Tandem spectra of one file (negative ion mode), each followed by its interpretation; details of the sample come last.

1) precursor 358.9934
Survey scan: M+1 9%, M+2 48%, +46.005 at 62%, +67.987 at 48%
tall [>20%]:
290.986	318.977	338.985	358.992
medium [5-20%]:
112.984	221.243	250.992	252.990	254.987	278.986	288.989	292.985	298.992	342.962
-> Likely inorganic or metal-containing ion. This scan alone may not settle the call. Confidence 0.78. Retention time: 422 s. CE 40.

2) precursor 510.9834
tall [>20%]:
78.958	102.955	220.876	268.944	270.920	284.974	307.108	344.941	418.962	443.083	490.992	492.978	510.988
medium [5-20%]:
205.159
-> Likely inorganic or metal-containing ion. Confidence 0.80. The spectrum may be mixed. Retention time: 422 s. CE 40.

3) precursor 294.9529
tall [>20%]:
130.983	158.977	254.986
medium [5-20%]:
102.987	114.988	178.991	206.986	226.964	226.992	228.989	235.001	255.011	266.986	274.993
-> Likely inorganic or metal-containing ion. This scan alone may not settle the call. Confidence 0.78. The spectrum may be mixed. Retention time: 422 s. CE 40.

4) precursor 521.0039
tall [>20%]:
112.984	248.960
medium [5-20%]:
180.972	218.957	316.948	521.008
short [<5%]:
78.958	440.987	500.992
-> Likely inorganic or metal-containing ion. Confidence 0.80. The spectrum may be mixed. Retention time: 423 s. CE 40.

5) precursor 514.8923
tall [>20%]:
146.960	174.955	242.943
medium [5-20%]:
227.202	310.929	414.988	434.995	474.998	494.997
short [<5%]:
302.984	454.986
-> Likely inorganic or metal-containing ion. This scan alone may not settle the call. Confidence 0.78. The spectrum may be mixed. Retention time: 423 s. CE 40.

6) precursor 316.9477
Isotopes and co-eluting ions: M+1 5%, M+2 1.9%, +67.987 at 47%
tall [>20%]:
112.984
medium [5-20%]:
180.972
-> Probably not a sample metabolite as such: salt cluster ion, C5HO6F6Na2-. Confidence 0.95. Retention time: 424 s. CE 40.

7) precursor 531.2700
tall [>20%]:
295.264 [C19H35O2-]	463.282 [C23H44O7P- (loss of CHNaO2)]
medium [5-20%]:
78.958 [O3P-]	110.984	167.010	490.994	511.003
short [<5%]:
326.987	470.989	531.271 [C24H45NaO9P- precursor]
-> C24H45NaO9P-; most likely C23H45O7P as [M-H+HCOONa]-. No structure assigned. This ion alone may not settle the call. Confidence 0.76. The spectrum may be mixed. Retention time: 424 s. CE 40.

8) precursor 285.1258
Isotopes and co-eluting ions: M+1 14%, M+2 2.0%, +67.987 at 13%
tall [>20%]:
78.958 [O3P-]	285.125 [C14H22O4P- precursor]
-> C14H22O4P-; most likely C14H23O4P as [M-H]-. No structure assigned. Likely class: Organic phosphoric acids and derivatives. Confidence 0.77. Retention time: 424 s. CE 40.
Chance of each structure for C14H23O4P [M-H]-: (4-octylphenyl) dihydrogen phosphate, CCCCCCCCc1ccc(OP(=O)(O)O)cc1: 9%; (2,4-ditert-butylphenyl) dihydrogen phosphate, CC(C)(C)c1ccc(OP(=O)(O)O)c(C(C)(C)C)c1: 7%; none of these: 84%

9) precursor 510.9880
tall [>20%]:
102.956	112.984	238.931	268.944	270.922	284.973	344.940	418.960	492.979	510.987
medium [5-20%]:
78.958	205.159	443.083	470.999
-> Likely inorganic or metal-containing ion. Confidence 0.80. The spectrum may be mixed. Retention time: 424 s. CE 40.

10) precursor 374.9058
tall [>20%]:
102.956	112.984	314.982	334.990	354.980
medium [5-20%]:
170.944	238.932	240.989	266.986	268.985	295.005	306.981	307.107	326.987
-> Likely inorganic or metal-containing ion. This scan alone may not settle the call. Confidence 0.78. The spectrum may be mixed. Retention time: 424 s. CE 40.

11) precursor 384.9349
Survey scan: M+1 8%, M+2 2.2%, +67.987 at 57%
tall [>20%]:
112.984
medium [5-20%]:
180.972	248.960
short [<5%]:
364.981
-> Probably not a sample metabolite as such: salt cluster ion, C6O6F9Na2-. Confidence 0.96. Retention time: 424 s. CE 40.

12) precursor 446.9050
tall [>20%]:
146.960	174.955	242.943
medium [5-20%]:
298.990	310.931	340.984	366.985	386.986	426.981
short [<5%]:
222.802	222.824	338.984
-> Likely inorganic or metal-containing ion. Confidence 0.80. The spectrum may be mixed. Retention time: 424 s. CE 40.

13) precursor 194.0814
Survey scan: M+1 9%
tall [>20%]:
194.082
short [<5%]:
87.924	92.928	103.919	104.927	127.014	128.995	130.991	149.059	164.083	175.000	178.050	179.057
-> C10H12NO3-; most likely C10H13NO3 as [M-H]-. No structure assigned. Retention time: 424 s. CE 40.

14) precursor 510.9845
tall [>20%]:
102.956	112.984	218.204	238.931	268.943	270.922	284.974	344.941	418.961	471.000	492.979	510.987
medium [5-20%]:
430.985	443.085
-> Likely inorganic or metal-containing ion. Confidence 0.80. The spectrum may be mixed. Retention time: 425 s. CE 40.

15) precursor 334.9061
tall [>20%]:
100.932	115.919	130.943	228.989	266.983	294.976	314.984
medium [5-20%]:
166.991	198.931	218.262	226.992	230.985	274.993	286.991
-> Likely inorganic or metal-containing ion. Confidence 0.80. The spectrum may be mixed. Retention time: 425 s. CE 40.

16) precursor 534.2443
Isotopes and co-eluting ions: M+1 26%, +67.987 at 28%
tall [>20%]:
269.212 [C16H29O3-]	466.257 [C21H41NO8P- (loss of CHNaO2)]
medium [5-20%]:
78.958 [O3P-]	218.774	218.800	251.201 [C16H27O2-]	466.327
short [<5%]:
140.011	171.101 [C9H15O3-]	214.048
-> Likely the lipid PE 16:0 (C21H42NO8P, [M-H+HCOONa]-). This ion alone may not settle the call. Confidence 0.72. Retention time: 425 s. CE 40.

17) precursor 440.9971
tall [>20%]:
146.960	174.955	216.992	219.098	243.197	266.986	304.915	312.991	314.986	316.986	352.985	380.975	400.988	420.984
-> Likely inorganic or metal-containing ion. This scan alone may not settle the call. Confidence 0.78. The spectrum may be mixed. Retention time: 425 s. CE 40.

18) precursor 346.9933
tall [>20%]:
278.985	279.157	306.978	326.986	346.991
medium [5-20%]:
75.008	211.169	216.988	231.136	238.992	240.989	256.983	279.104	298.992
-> Precursor loses HF to 326.986. The spectrum may be mixed. Retention time: 425 s. CE 40.

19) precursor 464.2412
tall [>20%]:
78.958 [O3P-]	267.196 [C16H27O3-]	295.263 [C19H35O2-]	296.267
medium [5-20%]:
110.984 [CH4O4P-]	140.010 [C2H7NO4P-]	167.010 [C4H8O5P-]	196.037 [C5H11NO5P-]	267.232 [C17H31O2-]
-> The ion is C21H39NO8P-. Likely class: Glycerophospholipids. Confidence 0.95. The spectrum may be mixed. Retention time: 426 s. CE 40.

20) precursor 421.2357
tall [>20%]:
78.958 [O3P-]	152.995 [C3H6O5P-]	253.217 [C16H29O2-]	421.238 [C20H38O7P- precursor]
medium [5-20%]:
148.956	167.011 [C4H8O5P-]	284.932	340.987	380.986	400.990
short [<5%]:
110.984 [CH4O4P-]
-> Likely the lipid LPA 17:1 (C20H39O7P, [M-H]-). Confidence 0.79. The spectrum may be mixed. Retention time: 426 s. CE 40.

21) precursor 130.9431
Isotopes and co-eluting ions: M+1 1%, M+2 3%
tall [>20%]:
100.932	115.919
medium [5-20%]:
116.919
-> Likely inorganic or metal-containing ion. Confidence 0.80. Retention time: 427 s. CE 40.

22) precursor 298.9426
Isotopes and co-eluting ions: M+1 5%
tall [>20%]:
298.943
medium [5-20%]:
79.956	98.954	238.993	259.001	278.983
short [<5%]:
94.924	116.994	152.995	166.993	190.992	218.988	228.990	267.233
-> Likely inorganic or metal-containing ion. This scan alone may not settle the call. Confidence 0.78. Retention time: 427 s. CE 40.

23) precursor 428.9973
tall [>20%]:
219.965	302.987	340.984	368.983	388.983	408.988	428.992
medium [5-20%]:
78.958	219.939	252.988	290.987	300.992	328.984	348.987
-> Likely inorganic or metal-containing ion. Confidence 0.80. The spectrum may be mixed. Retention time: 427 s. CE 40.

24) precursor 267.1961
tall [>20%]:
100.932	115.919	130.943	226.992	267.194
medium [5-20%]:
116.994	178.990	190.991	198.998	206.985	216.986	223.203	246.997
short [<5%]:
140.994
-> Tentative composition C16H27O3-. This ion alone may not settle the call. The spectrum may be mixed. Retention time: 427 s. CE 40.

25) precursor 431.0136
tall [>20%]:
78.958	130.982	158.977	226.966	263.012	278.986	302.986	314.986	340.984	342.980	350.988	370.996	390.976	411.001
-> Likely inorganic or metal-containing ion. This scan alone may not settle the call. Confidence 0.78. The spectrum may be mixed. Retention time: 428 s. CE 40.

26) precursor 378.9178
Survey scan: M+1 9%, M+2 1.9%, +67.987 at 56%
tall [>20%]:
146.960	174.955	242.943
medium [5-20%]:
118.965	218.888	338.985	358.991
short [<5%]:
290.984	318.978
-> Likely inorganic or metal-containing ion. Confidence 0.80. Retention time: 428 s. CE 40.

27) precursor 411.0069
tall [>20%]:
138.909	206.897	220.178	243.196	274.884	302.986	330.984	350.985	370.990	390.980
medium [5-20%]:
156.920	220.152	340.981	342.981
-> Likely inorganic or metal-containing ion. Confidence 0.80. The spectrum may be mixed. Retention time: 428 s. CE 40.

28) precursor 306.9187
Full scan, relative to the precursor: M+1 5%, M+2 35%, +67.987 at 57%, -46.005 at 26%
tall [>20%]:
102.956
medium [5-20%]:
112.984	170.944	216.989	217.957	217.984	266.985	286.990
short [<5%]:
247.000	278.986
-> Likely inorganic or metal-containing ion. Confidence 0.80. Retention time: 428 s. CE 40.

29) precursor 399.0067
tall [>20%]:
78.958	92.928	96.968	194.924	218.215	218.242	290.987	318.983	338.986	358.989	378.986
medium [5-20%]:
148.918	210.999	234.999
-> Likely inorganic or metal-containing ion. Confidence 0.80. The spectrum may be mixed. Retention time: 428 s. CE 40.

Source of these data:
Species: Edwardsiella tarda
MS platform: Agilent 6470A
Preparation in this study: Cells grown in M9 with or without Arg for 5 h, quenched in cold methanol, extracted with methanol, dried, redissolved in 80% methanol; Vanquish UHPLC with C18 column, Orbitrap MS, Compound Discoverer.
Treatment: control (no arginine)
Strain: ATCC 15947
Medium: M9 minimal medium
Material: Bacterial cells
Time: 5 h
Title: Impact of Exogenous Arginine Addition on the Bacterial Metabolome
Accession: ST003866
